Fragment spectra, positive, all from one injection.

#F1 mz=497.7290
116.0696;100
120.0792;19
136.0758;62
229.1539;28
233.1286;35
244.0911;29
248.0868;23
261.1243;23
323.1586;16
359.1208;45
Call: Low-mass fragments fit 136.0758 C8H10NO+, 116.0696 C5H10NO2+. Commonly read as 136.0758 (tyrosine immonium), though other structures fit. tR 374 s.

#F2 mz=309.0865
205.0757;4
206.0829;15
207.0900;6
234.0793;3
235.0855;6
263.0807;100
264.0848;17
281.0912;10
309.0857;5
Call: Likely Flazin, O=C(O)c1cc2c([nH]c3ccccc32)c(-c2ccc(CO)o2)n1 (C17H12N2O4, [M+H]+). tR 377 s.
Structure candidates for C17H12N2O4 [M+H]+, most likely first: Flazin, O=C(O)c1cc2c([nH]c3ccccc32)c(-c2ccc(CO)o2)n1: 81% | other: 19%
Peaks: 206.0829: C14H10N2+• | 207.0900: C14H11N2+ loss of C3H2O4 | 235.0855: C15H11N2O+ loss of C2H2O3 | 263.0807: C16H11N2O2+ loss of CH2O2 | 281.0912: C16H13N2O3+ loss of CO | 309.0857: precursor

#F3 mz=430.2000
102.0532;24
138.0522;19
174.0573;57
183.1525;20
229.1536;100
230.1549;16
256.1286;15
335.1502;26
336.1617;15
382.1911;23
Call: Tentative composition C19H32N3O6S+. tR 378 s.
Peaks: 174.0573: C7H12NO2S+ | 229.1536: C11H21N2O3+ | 256.1286: C11H18N3O4+ loss of C8H14O2S | 335.1502: C15H27O6S+ loss of C4H5N3 | 336.1617: C18H26NO3S+ loss of CH6N2O3

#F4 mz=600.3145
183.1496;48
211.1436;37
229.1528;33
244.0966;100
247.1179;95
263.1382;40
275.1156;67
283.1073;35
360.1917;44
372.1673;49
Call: Tentative composition C29H42N7O7+. tR 379 s.
Peaks: 211.1436: C11H19N2O2+ | 229.1528: C11H21N2O3+ | 244.0966: C14H14NO3+ | 247.1179: C12H15N4O2+ | 263.1382: C14H19N2O3+ | 283.1073: C16H15N2O3+ | 372.1673: C20H24N2O5+•

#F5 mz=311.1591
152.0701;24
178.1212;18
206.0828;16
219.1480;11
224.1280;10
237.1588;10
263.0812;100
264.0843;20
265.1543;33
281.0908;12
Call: Mass differences fit C2H2O3 to 237.1588. Low-mass fragments fit 152.0701 C8H10NO2+. tR 381 s.

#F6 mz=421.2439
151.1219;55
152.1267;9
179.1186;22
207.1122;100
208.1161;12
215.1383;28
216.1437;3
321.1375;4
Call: Ion C21H33N4O5+, likely [M+H]+ of C21H32N4O5; structure open. Class: Carboxylic acids and derivatives. tR 381 s.
Peaks: 151.1219: C9H15N2+ | 207.1122: C11H15N2O2+ | 215.1383: C10H19N2O3+

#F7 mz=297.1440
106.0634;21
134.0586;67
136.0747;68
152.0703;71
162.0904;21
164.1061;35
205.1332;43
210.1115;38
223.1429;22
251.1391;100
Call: Ion C14H21N2O5+, likely [M+H]+ of C14H20N2O5; structure open. Class: Carboxylic acids and derivatives. tR 392 s.
Peaks: 134.0586: C8H8NO+ loss of C6H13NO4 | 136.0747: C8H10NO+ loss of C6H11NO4 | 152.0703: C8H10NO2+ loss of C6H11NO3 | 162.0904: C10H12NO+ loss of C4H9NO4 | 164.1061: C10H14NO+ loss of C4H7NO4 | 205.1332: C12H17N2O+ loss of C2H4O4 | 210.1115: C11H16NO3+ loss of C3H5NO2 | 223.1429: C12H19N2O2+ loss of C2H2O3

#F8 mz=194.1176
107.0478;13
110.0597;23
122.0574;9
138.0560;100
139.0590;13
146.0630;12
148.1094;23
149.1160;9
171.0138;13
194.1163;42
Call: Ion C11H16NO2+, likely [M+H]+ of C11H15NO2; structure open. tR 394 s.

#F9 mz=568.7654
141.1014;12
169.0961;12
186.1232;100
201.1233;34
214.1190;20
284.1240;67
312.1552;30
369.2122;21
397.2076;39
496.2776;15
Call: Low-mass fragments fit 141.1014 C7H13N2O+. tR 395 s.

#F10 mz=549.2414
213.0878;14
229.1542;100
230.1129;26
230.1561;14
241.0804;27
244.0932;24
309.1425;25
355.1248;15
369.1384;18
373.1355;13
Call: No annotation. tR 396 s.

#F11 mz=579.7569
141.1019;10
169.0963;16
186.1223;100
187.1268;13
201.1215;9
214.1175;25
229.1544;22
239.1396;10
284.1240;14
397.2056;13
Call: Low-mass fragments fit 169.0963 C8H13N2O2+, 141.1019 C7H13N2O+. tR 398 s.

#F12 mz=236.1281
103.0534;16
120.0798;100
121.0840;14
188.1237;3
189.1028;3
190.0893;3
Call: Candidate ion formulas, none certain: C13H18NO3+ (score 0.69, explains 42%). If right, neutral C13H17NO3, [M+H]+. Assuming C13H18NO3+: fragments: 120.0798 C8H10N+, 103.0534 C8H7+. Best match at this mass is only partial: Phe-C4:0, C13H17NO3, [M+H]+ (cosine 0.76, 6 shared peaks). tR 402 s.

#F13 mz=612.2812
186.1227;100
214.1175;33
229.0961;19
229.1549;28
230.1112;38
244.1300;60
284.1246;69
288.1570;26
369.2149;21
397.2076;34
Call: Unknown. tR 402 s.

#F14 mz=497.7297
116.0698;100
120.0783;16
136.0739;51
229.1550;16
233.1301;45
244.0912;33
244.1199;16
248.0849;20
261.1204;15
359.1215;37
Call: Low-mass fragments fit 116.0698 C5H10NO2+. tR 403 s.

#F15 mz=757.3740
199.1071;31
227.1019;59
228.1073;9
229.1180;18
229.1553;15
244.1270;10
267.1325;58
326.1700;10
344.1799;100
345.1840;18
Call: Tentative composition C37H53N6O11+. tR 407 s.
Peaks: 199.1071: C9H15N2O3+ | 229.1553: C14H19N3+• | 267.1325: C13H19N2O4+ | 326.1700: C15H24N3O5+ | 344.1799: C15H26N3O6+

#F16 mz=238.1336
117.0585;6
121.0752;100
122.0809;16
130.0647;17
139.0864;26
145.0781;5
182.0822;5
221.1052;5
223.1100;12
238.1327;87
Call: Tentative composition C15H16N3+. This scan alone may not settle the call. tR 408 s.
Structure candidates for C15H15N3 [M+H]+, most likely first: 2,7-dimethylacridine-3,6-diamine, Cc1cc2cc3cc(C)c(N)cc3nc2cc1N: 15% | other: 85%
Peaks: 121.0752: C7H9N2+ loss of C8H7N | 130.0647: C9H8N+ loss of C6H8N2 | 223.1100: C14H13N3+• | 238.1327: precursor

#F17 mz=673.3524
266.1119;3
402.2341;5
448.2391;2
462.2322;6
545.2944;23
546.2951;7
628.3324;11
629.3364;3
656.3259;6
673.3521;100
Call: Ion C31H50N6NaO9+, likely [M+Na]+ of C31H50N6O9; structure open. tR 412 s.
Peaks: 266.1119: C12H16N3O4+ | 656.3259: C31H47N5NaO9+ loss of NH3 | 673.3521: precursor

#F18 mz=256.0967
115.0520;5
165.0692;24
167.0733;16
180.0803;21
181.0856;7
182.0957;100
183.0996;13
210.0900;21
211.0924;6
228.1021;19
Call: Mass differences fit CO to 228.1021, CH2O2 to 210.0900, C2H2O3 to 182.0957. Candidate ion formulas, none certain: C15H14NO3+ (score 0.91, explains 45%). If right, neutral C15H13NO3, [M+H]+. Assuming C15H14NO3+: assigned ions: 210.0900 C14H12NO+, 182.0957 C13H12N+, 180.0803 C13H10N+, 165.0692 C13H9+. tR 412 s.

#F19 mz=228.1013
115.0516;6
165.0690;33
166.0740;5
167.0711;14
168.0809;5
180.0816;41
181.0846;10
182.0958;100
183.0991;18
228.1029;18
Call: Ion C14H14NO2+, likely [M+H]+ of C14H13NO2; structure open. This scan alone may not settle the call. tR 413 s.
Structure candidates for C14H13NO2 [M+H]+, most likely first: 2-(2-anilinophenyl)acetic acid, O=C(O)Cc1ccccc1Nc1ccccc1: 38% | 1,2,3,4-tetrahydrobenzo[f]quinoline-3-carboxylic acid, O=C(O)C1CCc2c(ccc3ccccc23)N1: 5% | other: 57%
Peaks: 165.0690: C13H9+ loss of CH5NO2 | 168.0809: C12H10N+ loss of C2H4O2 | 182.0958: C13H12N+ loss of CH2O2 | 228.1029: precursor

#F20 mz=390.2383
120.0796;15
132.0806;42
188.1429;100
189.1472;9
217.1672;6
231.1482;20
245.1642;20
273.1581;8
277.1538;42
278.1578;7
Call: Tentative composition C21H32N3O4+. tR 414 s.
Peaks: 120.0796: C8H10N+ | 132.0806: C9H10N+ | 188.1429: C13H18N+ | 231.1482: C14H19N2O+ loss of C7H13NO3 | 245.1642: C15H21N2O+ loss of C6H11NO3 | 273.1581: C16H21N2O2+ loss of C5H11NO2 | 277.1538: C15H21N2O3+ loss of C6H11NO

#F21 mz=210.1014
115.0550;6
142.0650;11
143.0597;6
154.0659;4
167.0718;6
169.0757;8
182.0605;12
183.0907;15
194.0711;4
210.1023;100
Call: Likely calcium adduct ion: CaC7H19N2ONa+. tR 414 s.

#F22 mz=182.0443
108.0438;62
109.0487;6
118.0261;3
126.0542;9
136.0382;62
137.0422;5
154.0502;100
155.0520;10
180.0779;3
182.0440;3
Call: Tentative composition C8H8NO4+. The call may need more than this one scan. tR 415 s.
Peaks: 108.0438: C6H6NO+ loss of C2H2O3 | 126.0542: C6H8NO2+ loss of C2O2 | 136.0382: C7H6NO2+ loss of CH2O2 | 154.0502: C7H8NO3+ loss of CO | 182.0440: precursor

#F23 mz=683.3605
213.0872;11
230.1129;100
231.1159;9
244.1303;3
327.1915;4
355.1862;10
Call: No annotation. tR 416 s.

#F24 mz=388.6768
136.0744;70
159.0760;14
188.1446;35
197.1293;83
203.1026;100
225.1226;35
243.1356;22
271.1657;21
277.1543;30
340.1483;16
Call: Low-mass fragments fit 159.0760 C6H11N2O3+. tR 417 s.

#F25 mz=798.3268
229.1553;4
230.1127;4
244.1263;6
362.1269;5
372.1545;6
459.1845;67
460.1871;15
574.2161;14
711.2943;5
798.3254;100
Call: Ion C35H49N7NaO13+, likely [M+Na]+ of C35H49N7O13; structure open. Class: Polypeptides. This ion alone may not settle the call. tR 420 s.
Peaks: 229.1553: C14H22NaO+ | 230.1127: C9H16N3O4+ | 798.3254: precursor

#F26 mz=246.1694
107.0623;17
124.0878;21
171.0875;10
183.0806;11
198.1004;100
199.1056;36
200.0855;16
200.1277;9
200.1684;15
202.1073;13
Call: Tentative composition C12H24NO4+. Much of the strong signal is not assigned to this ion. tR 422 s.

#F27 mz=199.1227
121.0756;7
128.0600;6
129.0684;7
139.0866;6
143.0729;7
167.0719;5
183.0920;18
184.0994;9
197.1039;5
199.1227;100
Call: Tentative composition C13H15N2+. This scan alone may not settle the call. tR 426 s.

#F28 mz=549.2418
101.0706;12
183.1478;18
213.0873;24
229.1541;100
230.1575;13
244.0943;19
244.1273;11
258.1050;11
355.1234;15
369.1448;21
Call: Low-mass fragments fit 101.0706 C4H9N2O+. tR 428 s.

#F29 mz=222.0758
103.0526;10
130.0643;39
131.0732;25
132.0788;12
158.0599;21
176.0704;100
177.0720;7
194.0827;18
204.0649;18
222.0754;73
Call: Tentative composition C11H12NO4+. The call may need more than this one scan. tR 430 s.
Peaks: 130.0643: C9H8N+ loss of C2H4O4 | 131.0732: C9H9N+• | 158.0599: C10H8NO+ loss of CH2O2 + H2O | 176.0704: C10H10NO2+ loss of CH2O2 | 204.0649: C11H10NO3+ loss of H2O | 222.0754: precursor

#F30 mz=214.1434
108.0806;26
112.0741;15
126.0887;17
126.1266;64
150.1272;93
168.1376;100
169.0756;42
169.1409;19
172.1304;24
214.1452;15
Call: Tentative composition C11H20NO3+. The call may need more than this one scan. tR 431 s.
Structure candidates for C11H19NO3 [M+H]+, most likely first: 4-methyl-2-[[(Z)-4-oxopent-2-en-2-yl]amino]pentanoic acid, CC(=O)C=C(C)NC(CC(C)C)C(=O)O: 33% | 2-acetamido-3-propylhex-2-enoic acid, CCCC(CCC)=C(NC(C)=O)C(=O)O: 4% | other: 63%
Peaks: 108.0806: C7H10N+ loss of C4H10O3 | 126.1266: C8H16N+ loss of C3H4O3 | 150.1272: C10H16N+ loss of CH2O2 + H2O | 168.1376: C10H18NO+ loss of CH2O2 | 214.1452: precursor

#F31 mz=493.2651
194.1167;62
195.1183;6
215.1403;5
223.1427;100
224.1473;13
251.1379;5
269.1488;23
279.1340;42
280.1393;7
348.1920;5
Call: Ion C24H37N4O7+, likely [M+H]+ of C24H36N4O7; structure open. tR 435 s.
Peaks: 194.1167: C11H16NO2+ | 223.1427: C12H19N2O2+ | 251.1379: C13H19N2O3+ | 269.1488: C13H21N2O4+

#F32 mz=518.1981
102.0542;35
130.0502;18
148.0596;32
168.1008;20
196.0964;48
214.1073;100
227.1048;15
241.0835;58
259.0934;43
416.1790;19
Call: Tentative composition C21H32N3O12+. tR 439 s.
Structure candidates for C21H31N3O12 [M+H]+, most likely first: CCC(C)C(NC(=O)C(=O)CCC(=O)O)C(=O)NC(CCC(=O)O)C(=O)NC(CCC(=O)O)C(=O)O (in silico): 5% | CC(C)CC(NC(=O)C(=O)CCC(=O)O)C(=O)NC(CCC(=O)O)C(=O)NC(CCC(=O)O)C(=O)O (in silico): 5% | other: 90%
Peaks: 102.0542: C4H8NO2+ | 130.0502: C5H8NO3+ | 148.0596: C5H10NO4+ | 168.1008: C9H14NO2+ | 196.0964: C10H14NO3+ | 214.1073: C10H16NO4+ | 227.1048: C15H15O2+ | 241.0835: C13H11N3O2+• | 259.0934: C13H13N3O3+•

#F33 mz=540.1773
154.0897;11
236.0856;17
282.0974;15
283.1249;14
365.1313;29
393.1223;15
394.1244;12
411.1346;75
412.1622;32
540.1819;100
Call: Mass differences fit C5H7NO3 to 411.1346. tR 443 s.

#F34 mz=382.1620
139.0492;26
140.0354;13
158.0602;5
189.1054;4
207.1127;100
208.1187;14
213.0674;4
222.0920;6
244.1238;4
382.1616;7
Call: Ion C20H25NNaO5+, likely [M+Na]+ of C20H25NO5; structure open. This ion alone may not settle the call. tR 445 s.
Peaks: 158.0602: C10H8NO+ | 382.1616: precursor

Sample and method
Sample origin: Cutibacterium acnes
MS platform: maXis
This injection: medium: BHI broth, anaerobic; strain: KPA171202; time: day 6; treatment: monoculture; extract: methanol-water (4:1); material: culture supernatant
Title: C.acnes and S.aureus BHI coculture
MassIVE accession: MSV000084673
